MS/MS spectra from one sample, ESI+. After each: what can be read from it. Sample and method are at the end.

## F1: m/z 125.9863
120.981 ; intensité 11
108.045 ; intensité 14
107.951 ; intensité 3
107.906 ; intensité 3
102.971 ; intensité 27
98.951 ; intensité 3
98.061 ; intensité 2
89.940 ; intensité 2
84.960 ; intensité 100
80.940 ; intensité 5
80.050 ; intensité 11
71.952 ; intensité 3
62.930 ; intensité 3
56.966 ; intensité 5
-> Reads as calcium adduct ion (CaC3H4NO2+). RT = 0.8 min

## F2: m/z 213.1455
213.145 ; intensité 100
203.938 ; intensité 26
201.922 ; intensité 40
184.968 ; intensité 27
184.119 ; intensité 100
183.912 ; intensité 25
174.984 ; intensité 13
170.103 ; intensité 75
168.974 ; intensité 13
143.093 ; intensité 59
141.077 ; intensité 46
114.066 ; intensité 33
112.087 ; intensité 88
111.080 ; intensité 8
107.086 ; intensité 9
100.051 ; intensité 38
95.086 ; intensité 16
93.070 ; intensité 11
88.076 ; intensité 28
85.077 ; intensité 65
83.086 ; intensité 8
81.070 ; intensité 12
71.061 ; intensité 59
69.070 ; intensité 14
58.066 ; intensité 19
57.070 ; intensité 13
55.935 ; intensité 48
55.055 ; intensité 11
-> Unassigned. RT = 0.8 min

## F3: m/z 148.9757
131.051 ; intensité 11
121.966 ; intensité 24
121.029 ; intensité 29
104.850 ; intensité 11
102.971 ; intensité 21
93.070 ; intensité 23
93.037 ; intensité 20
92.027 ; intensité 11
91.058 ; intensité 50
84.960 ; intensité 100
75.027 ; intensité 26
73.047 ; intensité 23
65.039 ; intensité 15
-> Likely inorganic or metal-containing ion. A better scan would help confirm this. RT = 0.8 min

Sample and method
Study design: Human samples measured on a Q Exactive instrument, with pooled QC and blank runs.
Method: Q Exactive
Run type: blank
Study: data grenoble-08-06-2020-blabla
